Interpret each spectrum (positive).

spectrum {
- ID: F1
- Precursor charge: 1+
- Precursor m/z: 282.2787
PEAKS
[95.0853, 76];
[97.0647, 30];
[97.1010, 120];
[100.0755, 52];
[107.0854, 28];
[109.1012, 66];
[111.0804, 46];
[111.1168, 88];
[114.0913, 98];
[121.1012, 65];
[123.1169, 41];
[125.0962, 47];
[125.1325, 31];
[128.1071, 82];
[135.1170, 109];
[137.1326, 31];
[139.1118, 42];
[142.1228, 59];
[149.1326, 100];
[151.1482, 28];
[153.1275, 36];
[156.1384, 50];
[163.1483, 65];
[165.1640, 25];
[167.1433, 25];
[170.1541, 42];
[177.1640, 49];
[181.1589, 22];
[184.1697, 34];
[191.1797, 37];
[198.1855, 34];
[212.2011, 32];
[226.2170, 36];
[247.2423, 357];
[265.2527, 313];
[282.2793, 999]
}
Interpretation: Tentatively the lipid FA 18:1 amide (C18H35NO, [M+H]+). Estimated probability 0.61. Observed at 16.0 min.
Annotated peaks: 95.0853 C7H11+; 97.0647 C6H9O+; 97.1010 C7H13+; 100.0755 C5H10NO+; 107.0854 C8H11+; 109.1012 C8H13+; 111.0804 C7H11O+; 111.1168 C8H15+; 114.0913 C6H12NO+; 121.1012 C9H13+; 123.1169 C9H15+; 125.0962 C8H13O+; 125.1325 C9H17+; 128.1071 C7H14NO+; 135.1170 C10H15+; 137.1326 C10H17+; 139.1118 C9H15O+; 142.1228 C8H16NO+; 149.1326 C11H17+; 151.1482 C11H19+; 153.1275 C10H17O+; 156.1384 C9H18NO+; 165.1640 C12H21+; 167.1433 C11H19O+; 170.1541 C10H20NO+; 181.1589 C12H21O+; 184.1697 C11H22NO+; 198.1855 C12H24NO+; 212.2011 C13H26NO+; 226.2170 C14H28NO+; 247.2423 C18H31+; 265.2527 C18H33O+; 282.2793 C18H36NO+ (precursor)

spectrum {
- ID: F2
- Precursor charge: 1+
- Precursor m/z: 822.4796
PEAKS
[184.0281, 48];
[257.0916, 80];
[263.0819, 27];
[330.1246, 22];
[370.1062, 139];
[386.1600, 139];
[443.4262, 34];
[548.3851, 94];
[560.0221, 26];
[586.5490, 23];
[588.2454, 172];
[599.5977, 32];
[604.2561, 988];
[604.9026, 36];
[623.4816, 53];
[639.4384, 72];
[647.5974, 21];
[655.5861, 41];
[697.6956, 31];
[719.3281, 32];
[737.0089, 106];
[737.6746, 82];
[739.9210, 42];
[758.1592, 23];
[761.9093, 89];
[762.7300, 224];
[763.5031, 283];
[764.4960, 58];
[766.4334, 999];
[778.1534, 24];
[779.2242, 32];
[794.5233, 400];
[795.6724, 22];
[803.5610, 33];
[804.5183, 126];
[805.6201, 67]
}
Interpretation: Tentative composition C48H69KN3O6+. Another ion of the same compound would help confirm this. Observed at 14.4 min.

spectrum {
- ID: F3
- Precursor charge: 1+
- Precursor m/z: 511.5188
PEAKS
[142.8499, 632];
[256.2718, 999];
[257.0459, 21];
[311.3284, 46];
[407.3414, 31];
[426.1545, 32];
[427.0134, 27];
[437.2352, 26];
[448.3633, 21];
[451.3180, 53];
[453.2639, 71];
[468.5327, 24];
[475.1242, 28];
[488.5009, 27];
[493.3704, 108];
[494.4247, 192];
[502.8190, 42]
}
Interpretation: Tentative composition C32H67N2O2+. A better scan would help confirm this. Some main peaks are unassigned, so the spectrum may be mixed. Observed at 9.3 min.

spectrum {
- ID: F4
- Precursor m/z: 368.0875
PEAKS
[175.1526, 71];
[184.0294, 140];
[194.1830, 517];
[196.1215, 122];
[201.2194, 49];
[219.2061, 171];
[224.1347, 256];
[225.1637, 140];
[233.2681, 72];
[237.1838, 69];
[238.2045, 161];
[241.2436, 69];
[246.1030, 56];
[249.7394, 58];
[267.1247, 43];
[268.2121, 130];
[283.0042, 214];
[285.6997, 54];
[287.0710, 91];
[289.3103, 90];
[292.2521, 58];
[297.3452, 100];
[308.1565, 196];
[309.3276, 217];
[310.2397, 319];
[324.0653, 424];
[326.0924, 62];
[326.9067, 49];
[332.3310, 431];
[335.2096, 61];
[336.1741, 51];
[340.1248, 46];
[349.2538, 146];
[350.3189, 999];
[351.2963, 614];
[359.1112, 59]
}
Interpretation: Ion formula C16H16F2N3O3S+; adduct and structure open. A better scan would help confirm this. Some main peaks are unassigned, so the spectrum may be mixed. Observed at 3.3 min.

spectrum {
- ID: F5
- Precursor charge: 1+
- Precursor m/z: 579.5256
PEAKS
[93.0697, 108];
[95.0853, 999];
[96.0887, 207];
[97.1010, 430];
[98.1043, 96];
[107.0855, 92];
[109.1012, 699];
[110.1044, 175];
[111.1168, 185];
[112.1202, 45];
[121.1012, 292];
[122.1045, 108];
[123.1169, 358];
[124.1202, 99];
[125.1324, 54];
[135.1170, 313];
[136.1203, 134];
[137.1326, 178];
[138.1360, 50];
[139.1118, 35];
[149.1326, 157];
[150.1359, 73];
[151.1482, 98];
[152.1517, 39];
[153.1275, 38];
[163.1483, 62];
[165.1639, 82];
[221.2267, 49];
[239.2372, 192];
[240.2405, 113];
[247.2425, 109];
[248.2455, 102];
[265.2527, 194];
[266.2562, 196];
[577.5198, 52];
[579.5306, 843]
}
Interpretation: Fragments with one fitting formula: 165.1639 C12H21+, 163.1483 C12H19+, 151.1482 C11H19+, 149.1326 C11H17+, 137.1326 C10H17+, 135.1170 C10H15+, 125.1324 C9H17+, 123.1169 C9H15+, 121.1012 C9H13+, 111.1168 C8H15+, 109.1012 C8H13+, 107.0855 C8H11+, 97.1010 C7H13+, 95.0853 C7H11+, 93.0697 C7H9+. Ranked ion formulas (unconfirmed): C37H72O2P+ (72% of fragment height). Top candidate: [M+H]+ of C37H71O2P. Observed at 28.1 min.

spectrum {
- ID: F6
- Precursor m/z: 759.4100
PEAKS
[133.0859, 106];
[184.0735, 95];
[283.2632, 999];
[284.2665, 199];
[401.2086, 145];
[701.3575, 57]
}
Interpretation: Fragments with one fitting formula: 133.0859 C6H13O3+. Ranked ion formulas (unconfirmed): C33H63N2O17+ (83% of fragment height). Observed at 8.5 min.

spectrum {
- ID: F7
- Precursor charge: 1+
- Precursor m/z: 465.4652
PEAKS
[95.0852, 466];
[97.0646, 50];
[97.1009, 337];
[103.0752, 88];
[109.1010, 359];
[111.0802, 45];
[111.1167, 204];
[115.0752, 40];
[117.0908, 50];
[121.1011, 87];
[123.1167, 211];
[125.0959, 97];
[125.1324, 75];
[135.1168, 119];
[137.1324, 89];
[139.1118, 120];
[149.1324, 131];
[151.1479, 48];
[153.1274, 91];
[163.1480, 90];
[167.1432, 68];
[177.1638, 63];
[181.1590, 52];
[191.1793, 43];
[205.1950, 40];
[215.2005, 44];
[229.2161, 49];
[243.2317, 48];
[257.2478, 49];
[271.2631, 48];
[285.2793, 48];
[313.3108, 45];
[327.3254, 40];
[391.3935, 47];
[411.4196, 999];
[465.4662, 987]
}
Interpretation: Ranked ion formulas (unconfirmed): C31H61O2+ (100% of fragment height). If C31H61O2+: main product ions: 411.4196 C27H55O2+, 391.3935 C27H51O+, 313.3108 C20H41O2+, 285.2793 C18H37O2+, 271.2631 C17H35O2+, 257.2478 C16H33O2+, 243.2317 C15H31O2+, 229.2161 C14H29O2+, 215.2005 C13H27O2+, 191.1793 C14H23+, 181.1590 C12H21O+, 177.1638 C13H21+, 167.1432 C11H19O+, 163.1480 C12H19+, 153.1274 C10H17O+, 151.1479 C11H19+, 149.1324 C11H17+, 139.1118 C9H15O+, 137.1324 C10H17+, 135.1168 C10H15+, 125.1324 C9H17+, 125.0959 C8H13O+, 123.1167 C9H15+, 121.1011 C9H13+, 117.0908 C6H13O2+, 115.0752 C6H11O2+, 111.1167 C8H15+, 111.0802 C7H11O+, 109.1010 C8H13+, 103.0752 C5H11O2+, 97.1009 C7H13+, 97.0646 C6H9O+, 95.0852 C7H11+. Observed at 23.6 min.

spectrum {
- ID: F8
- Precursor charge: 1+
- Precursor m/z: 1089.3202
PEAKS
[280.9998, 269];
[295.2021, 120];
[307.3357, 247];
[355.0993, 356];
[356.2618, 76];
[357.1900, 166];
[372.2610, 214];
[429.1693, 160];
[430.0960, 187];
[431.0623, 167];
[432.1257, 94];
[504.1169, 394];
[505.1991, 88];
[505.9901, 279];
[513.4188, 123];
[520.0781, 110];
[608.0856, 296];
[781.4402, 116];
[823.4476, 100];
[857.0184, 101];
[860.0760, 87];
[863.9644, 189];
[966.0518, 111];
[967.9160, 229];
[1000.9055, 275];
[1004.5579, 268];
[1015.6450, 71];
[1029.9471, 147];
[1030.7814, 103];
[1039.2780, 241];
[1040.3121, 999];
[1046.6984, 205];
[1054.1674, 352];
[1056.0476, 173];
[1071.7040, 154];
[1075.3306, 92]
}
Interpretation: Tentative composition C54H57O24+. Observed at 22.3 min.

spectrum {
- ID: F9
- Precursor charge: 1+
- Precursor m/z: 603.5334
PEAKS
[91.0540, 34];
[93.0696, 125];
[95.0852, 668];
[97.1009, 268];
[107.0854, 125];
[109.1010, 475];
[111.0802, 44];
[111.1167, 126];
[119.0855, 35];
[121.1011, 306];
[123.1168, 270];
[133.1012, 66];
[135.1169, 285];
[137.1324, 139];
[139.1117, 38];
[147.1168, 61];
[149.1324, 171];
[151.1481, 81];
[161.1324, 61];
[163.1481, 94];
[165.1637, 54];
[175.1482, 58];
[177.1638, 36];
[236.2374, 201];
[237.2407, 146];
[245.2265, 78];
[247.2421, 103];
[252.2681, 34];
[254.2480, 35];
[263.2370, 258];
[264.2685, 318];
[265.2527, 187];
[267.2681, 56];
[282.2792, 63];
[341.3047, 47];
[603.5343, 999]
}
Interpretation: Likely formula C39H72O5 ([M+H-H2O]+, ion C39H71O4+). Likely class: Glycerolipids. Estimated probability 0.87. Observed at 23.3 min.
Annotated peaks: 91.0540 C7H7+; 93.0696 C7H9+; 95.0852 C7H11+; 97.1009 C7H13+; 107.0854 C8H11+; 109.1010 C8H13+; 111.0802 C7H11O+; 111.1167 C8H15+; 119.0855 C9H11+; 121.1011 C9H13+; 123.1168 C9H15+; 133.1012 C10H13+; 135.1169 C10H15+; 137.1324 C10H17+; 139.1117 C9H15O+; 147.1168 C11H15+; 149.1324 C11H17+; 151.1481 C11H19+; 161.1324 C12H17+; 163.1481 C12H19+; 165.1637 C12H21+; 175.1482 C13H19+; 177.1638 C13H21+; 245.2265 C18H29+; 247.2421 C18H31+; 263.2370 C18H31O+; 265.2527 C18H33O+; 267.2681 C18H35O+; 341.3047 C21H41O3+; 603.5343 C39H71O4+ (precursor)

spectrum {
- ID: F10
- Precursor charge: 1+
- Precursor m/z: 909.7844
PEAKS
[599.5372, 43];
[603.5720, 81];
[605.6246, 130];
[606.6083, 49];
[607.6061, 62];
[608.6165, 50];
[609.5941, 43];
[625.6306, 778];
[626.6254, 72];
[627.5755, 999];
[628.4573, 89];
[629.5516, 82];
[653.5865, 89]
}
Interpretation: Ion formula C57H106NaO6+; adduct and structure open. A better scan would help confirm this. Observed at 28.6 min.

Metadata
Sample origin: Homo sapiens
Sample: method: LC-MS positive mode, Orbitrap Velos, CSH column; material: plasma; extract: modified Folch chloroform/methanol
Study: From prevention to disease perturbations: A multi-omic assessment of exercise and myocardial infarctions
